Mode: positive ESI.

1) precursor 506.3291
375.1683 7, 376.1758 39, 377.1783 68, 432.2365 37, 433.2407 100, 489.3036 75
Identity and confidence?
Neutral losses: NH3 to 489.3036. Candidate ion formulas, none certain: C29H48NO4S+, score 0.61; C23H49NNaO9+, score 0.13. If C29H48NO4S+: assigned ions: 489.3036 C29H45O4S+, 433.2407 C25H37O4S+, 377.1783 C21H29O4S+. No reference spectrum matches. Observed at 6.0 min.

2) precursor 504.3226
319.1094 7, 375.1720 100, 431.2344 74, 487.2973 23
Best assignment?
Best ion formula, uncertain: C29H47NO4P+. Observed at 5.8 min.
Chance of each structure for C29H43O4P [M+NH4]+: CC(C)(C)c1cc2c(c(C(C)(C)C)c1)OP(=O)(O)Oc1c(cc(C(C)(C)C)cc1C(C)(C)C)C2: 0.47 | other: 0.53
Fragment ions: 319.1094 = C17H20O4P+ | 375.1720 = C21H28O4P+ | 431.2344 = C25H36O4P+ loss of C4H11N | 487.2973 = C29H44O4P+ loss of NH3

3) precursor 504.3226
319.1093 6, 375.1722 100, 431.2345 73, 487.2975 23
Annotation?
Best ion formula, uncertain: C29H47NO4P+. Observed at 6.0 min.
Chance of each structure for C29H43O4P [M+NH4]+: CC(C)(C)c1cc2c(c(C(C)(C)C)c1)OP(=O)(O)Oc1c(cc(C(C)(C)C)cc1C(C)(C)C)C2: 0.47 | other: 0.53
Fragment ions: 319.1093 = C17H20O4P+ | 375.1722 = C21H28O4P+ | 431.2345 = C25H36O4P+ loss of C4H11N | 487.2975 = C29H44O4P+ loss of NH3

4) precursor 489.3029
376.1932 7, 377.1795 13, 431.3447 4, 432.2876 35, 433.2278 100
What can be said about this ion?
Best ion formula, uncertain: C29H44O4P+. What was isolated is the M+2 isotope of that ion. Observed at 5.9 min.

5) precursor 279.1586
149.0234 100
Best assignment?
Tentatively Dibutyl phthalate, CCCCOC(=O)c1ccccc1C(=O)OCCCC or a related isomer (C16H22O4, [M+H]+). Likely class: Benzene and substituted derivatives. Observed at 5.9 min.
Chance of each structure for C16H22O4 [M+H]+: Dibutyl phthalate, CCCCOC(=O)c1ccccc1C(=O)OCCCC: 0.52 | Diisobutyl phthalate, CC(C)COC(=O)c1ccccc1C(=O)OCC(C)C: 0.07 | MEHP, CCCCC(CC)COC(=O)c1ccccc1C(=O)O: 0.05 | other: 0.36
Fragment ions: 149.0234 = C8H5O3+

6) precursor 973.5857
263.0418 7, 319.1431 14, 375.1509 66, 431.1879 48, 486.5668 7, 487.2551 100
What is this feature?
Best ion formula, uncertain: C58H87O8P2+. A better scan would help confirm this. Observed at 6.1 min.
Chance of each structure for C29H43O4P [2M+H]+: CC(C)(C)c1cc2c(c(C(C)(C)C)c1)OP(=O)(O)Oc1c(cc(C(C)(C)C)cc1C(C)(C)C)C2: 0.30 | other: 0.70
Fragment ions: 319.1431 = C11H29O6P2+

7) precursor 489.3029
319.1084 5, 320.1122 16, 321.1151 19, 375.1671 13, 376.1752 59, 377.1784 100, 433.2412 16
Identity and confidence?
Best ion formula, uncertain: C29H44O4P+. What was isolated is the M+2 isotope of that ion. Observed at 5.9 min.

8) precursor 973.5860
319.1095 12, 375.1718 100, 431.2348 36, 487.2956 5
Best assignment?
Best ion formula, uncertain: C58H87O8P2+. Observed at 5.9 min.
Chance of each structure for C29H43O4P [2M+H]+: CC(C)(C)c1cc2c(c(C(C)(C)C)c1)OP(=O)(O)Oc1c(cc(C(C)(C)C)cc1C(C)(C)C)C2: 0.30 | other: 0.70
Fragment ions: 319.1095 = C17H20O4P+ | 375.1718 = C21H28O4P+ | 431.2348 = C25H36O4P+

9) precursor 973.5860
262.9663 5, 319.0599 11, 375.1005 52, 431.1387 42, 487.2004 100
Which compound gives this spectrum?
Best ion formula, uncertain: C58H87O8P2+. A better scan would help confirm this. Observed at 5.9 min.
Chance of each structure for C29H43O4P [2M+H]+: CC(C)(C)c1cc2c(c(C(C)(C)C)c1)OP(=O)(O)Oc1c(cc(C(C)(C)C)cc1C(C)(C)C)C2: 0.30 | other: 0.70
Fragment ions: 319.0599 = C19H11O5+ | 487.2004 = C23H37O7P2+

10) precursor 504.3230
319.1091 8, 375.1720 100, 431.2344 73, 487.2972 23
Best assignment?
Best ion formula, uncertain: C29H47NO4P+. Observed at 6.1 min.
Chance of each structure for C29H43O4P [M+NH4]+: CC(C)(C)c1cc2c(c(C(C)(C)C)c1)OP(=O)(O)Oc1c(cc(C(C)(C)C)cc1C(C)(C)C)C2: 0.47 | other: 0.53
Fragment ions: 319.1091 = C17H20O4P+ | 375.1720 = C21H28O4P+ | 431.2344 = C25H36O4P+ loss of C4H11N | 487.2972 = C29H44O4P+ loss of NH3

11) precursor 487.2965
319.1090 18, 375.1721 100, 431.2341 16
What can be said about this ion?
Tentatively CC(C)(C)c1cc2c(c(C(C)(C)C)c1)OP(=O)(O)Oc1c(cc(C(C)(C)C)cc1C(C)(C)C)C2 (C29H43O4P, [M+H]+). Likely class: Organic phosphoric acids and derivatives. Observed at 6.1 min.
Chance of each structure for C29H43O4P [M+H]+: CC(C)(C)c1cc2c(c(C(C)(C)C)c1)OP(=O)(O)Oc1c(cc(C(C)(C)C)cc1C(C)(C)C)C2: 0.54 | CC(C)(C)c1ccc2c(C(C)(C)C)c1Cc1c(C(C)(C)C)ccc(c1C(C)(C)C)OP(=O)(O)O2: 0.04 | COP1(=O)Oc2c(cc(C(C)(C)C)cc2C(C)(C)C)-c2cc(C(C)(C)C)cc(C(C)(C)C)c2O1: 0.04 | CC(C)(C)c1cc2c(c(C(C)(C)C)c1)Cc1c(cc(C(C)(C)C)cc1C(C)(C)C)OP(=O)(O)O2: 0.04 | other: 0.34
Fragment ions: 319.1090 = C17H20O4P+ | 375.1721 = C21H28O4P+ | 431.2341 = C25H36O4P+ loss of C4H8

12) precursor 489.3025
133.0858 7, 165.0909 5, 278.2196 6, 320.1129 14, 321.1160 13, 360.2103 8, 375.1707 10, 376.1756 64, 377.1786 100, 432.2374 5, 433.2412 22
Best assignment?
Best ion formula, uncertain: C29H44O4P+. What was isolated is the M+2 isotope of that ion. Observed at 6.1 min.

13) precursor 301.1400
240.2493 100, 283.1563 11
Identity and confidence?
Composition C16H22NaO4+; not identified further. Another ion of the same compound would help confirm this. Observed at 6.2 min.

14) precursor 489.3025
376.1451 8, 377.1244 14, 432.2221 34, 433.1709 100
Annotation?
Best ion formula, uncertain: C29H44O4P+. What was isolated is the M+2 isotope of that ion. Observed at 5.8 min.

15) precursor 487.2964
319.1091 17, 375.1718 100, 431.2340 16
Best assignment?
Tentatively CC(C)(C)c1cc2c(c(C(C)(C)C)c1)OP(=O)(O)Oc1c(cc(C(C)(C)C)cc1C(C)(C)C)C2 (C29H43O4P, [M+H]+). Likely class: Organic phosphoric acids and derivatives. Observed at 6.3 min.
Chance of each structure for C29H43O4P [M+H]+: CC(C)(C)c1cc2c(c(C(C)(C)C)c1)OP(=O)(O)Oc1c(cc(C(C)(C)C)cc1C(C)(C)C)C2: 0.53 | CC(C)(C)c1ccc2c(C(C)(C)C)c1Cc1c(C(C)(C)C)ccc(c1C(C)(C)C)OP(=O)(O)O2: 0.04 | COP1(=O)Oc2c(cc(C(C)(C)C)cc2C(C)(C)C)-c2cc(C(C)(C)C)cc(C(C)(C)C)c2O1: 0.04 | CC(C)(C)c1cc2c(c(C(C)(C)C)c1)Cc1c(cc(C(C)(C)C)cc1C(C)(C)C)OP(=O)(O)O2: 0.04 | other: 0.35
Fragment ions: 319.1091 = C17H20O4P+ | 375.1718 = C21H28O4P+ | 431.2340 = C25H36O4P+ loss of C4H8

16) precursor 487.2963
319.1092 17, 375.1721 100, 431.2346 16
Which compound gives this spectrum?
Tentatively CC(C)(C)c1cc2c(c(C(C)(C)C)c1)OP(=O)(O)Oc1c(cc(C(C)(C)C)cc1C(C)(C)C)C2 (C29H43O4P, [M+H]+). Likely class: Organic phosphoric acids and derivatives. Observed at 5.8 min.
Chance of each structure for C29H43O4P [M+H]+: CC(C)(C)c1cc2c(c(C(C)(C)C)c1)OP(=O)(O)Oc1c(cc(C(C)(C)C)cc1C(C)(C)C)C2: 0.54 | CC(C)(C)c1ccc2c(C(C)(C)C)c1Cc1c(C(C)(C)C)ccc(c1C(C)(C)C)OP(=O)(O)O2: 0.04 | COP1(=O)Oc2c(cc(C(C)(C)C)cc2C(C)(C)C)-c2cc(C(C)(C)C)cc(C(C)(C)C)c2O1: 0.04 | CC(C)(C)c1cc2c(c(C(C)(C)C)c1)Cc1c(cc(C(C)(C)C)cc1C(C)(C)C)OP(=O)(O)O2: 0.04 | other: 0.34
Fragment ions: 319.1092 = C17H20O4P+ | 375.1721 = C21H28O4P+ | 431.2346 = C25H36O4P+ loss of C4H8

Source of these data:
Organism or sample type: Homo sapiens
MS platform: LTQ Velos ETD
Method: LC-MS/MS lipidomics positive mode
Clinical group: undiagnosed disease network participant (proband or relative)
Material: blood plasma
Study: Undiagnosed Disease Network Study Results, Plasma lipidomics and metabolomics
